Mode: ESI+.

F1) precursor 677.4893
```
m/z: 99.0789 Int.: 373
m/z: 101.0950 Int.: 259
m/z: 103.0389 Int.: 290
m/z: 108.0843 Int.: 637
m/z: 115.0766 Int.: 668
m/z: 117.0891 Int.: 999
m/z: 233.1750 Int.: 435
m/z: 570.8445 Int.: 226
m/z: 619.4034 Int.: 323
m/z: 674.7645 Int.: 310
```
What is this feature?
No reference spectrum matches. No confident formula. Low-mass fragments fit 103.0389 C4H7O3+. Elutes at 536 s.

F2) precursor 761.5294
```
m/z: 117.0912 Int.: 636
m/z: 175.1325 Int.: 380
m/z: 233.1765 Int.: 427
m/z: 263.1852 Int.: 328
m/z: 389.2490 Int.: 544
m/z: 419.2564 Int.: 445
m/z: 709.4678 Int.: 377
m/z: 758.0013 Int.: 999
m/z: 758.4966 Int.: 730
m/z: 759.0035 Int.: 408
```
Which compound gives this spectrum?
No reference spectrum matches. No confident formula. Low-mass fragments fit 117.0912 C6H13O2+. Elutes at 539 s.

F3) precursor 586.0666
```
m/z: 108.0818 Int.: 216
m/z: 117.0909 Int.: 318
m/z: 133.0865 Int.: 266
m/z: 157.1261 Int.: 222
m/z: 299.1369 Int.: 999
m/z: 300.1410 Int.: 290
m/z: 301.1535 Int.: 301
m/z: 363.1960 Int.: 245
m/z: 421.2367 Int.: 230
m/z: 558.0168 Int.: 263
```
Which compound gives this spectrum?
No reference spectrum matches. No confident formula. Low-mass fragments fit 117.0909 C6H13O2+. Elutes at 542 s.

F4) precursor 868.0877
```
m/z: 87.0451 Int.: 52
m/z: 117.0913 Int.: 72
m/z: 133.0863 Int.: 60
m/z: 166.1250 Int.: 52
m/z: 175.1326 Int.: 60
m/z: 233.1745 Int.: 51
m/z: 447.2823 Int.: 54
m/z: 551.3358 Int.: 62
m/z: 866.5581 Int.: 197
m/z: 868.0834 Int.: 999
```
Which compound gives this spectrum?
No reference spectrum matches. No confident formula. Low-mass fragments fit 133.0863 C6H13O3+, 117.0913 C6H13O2+. Elutes at 544 s.

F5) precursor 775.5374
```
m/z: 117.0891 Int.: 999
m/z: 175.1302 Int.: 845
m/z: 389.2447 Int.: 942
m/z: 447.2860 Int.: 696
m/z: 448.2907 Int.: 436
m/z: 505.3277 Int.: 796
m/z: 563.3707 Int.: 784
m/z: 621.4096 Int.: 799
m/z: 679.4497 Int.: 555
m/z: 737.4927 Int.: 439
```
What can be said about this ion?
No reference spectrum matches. No confident formula. Elutes at 567 s.

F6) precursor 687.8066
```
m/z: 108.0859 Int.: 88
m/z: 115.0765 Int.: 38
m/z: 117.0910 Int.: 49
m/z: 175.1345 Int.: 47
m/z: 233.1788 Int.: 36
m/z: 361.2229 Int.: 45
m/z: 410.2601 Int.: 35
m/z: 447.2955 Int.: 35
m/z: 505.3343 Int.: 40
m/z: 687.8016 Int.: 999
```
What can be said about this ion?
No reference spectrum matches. No confident formula. Low-mass fragments fit 117.0910 C6H13O2+. Elutes at 604 s.

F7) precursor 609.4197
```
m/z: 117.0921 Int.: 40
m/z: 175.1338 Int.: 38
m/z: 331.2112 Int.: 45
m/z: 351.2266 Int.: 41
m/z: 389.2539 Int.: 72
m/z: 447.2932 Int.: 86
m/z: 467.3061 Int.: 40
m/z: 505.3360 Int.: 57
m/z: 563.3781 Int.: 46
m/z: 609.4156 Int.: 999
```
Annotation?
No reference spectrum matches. No confident formula. Precursor loses C2H6O to 563.3781. Elutes at 609 s.

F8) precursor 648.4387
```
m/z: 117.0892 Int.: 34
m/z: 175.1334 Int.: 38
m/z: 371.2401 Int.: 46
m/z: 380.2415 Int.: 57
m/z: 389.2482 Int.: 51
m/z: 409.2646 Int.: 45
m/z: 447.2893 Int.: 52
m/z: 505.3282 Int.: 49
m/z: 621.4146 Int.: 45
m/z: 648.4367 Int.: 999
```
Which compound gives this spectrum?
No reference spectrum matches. No confident formula. Elutes at 630 s.

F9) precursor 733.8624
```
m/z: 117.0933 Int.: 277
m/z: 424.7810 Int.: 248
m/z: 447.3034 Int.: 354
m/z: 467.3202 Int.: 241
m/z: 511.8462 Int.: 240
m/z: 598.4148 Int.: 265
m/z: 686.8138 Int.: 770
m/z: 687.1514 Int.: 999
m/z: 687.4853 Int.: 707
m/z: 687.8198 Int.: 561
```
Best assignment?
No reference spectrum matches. No confident formula. Precursor loses C2H6O to 687.8198. Elutes at 660 s.

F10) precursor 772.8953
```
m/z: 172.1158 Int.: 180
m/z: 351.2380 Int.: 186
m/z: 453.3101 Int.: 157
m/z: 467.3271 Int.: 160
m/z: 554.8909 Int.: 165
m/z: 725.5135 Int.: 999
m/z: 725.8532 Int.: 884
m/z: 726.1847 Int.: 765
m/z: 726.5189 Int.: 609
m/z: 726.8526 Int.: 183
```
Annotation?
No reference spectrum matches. No confident formula. Precursor loses C2H6O to 726.8526. Elutes at 695 s.

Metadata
Species: Mus musculus
Acquired on: maXis
Sample metadata: treatment: GOS in drinking water; time: day of treatment: d7; method: C18 reverse phase, positive ESI LC-MS/MS; material: feces; treatment stage: Treatment
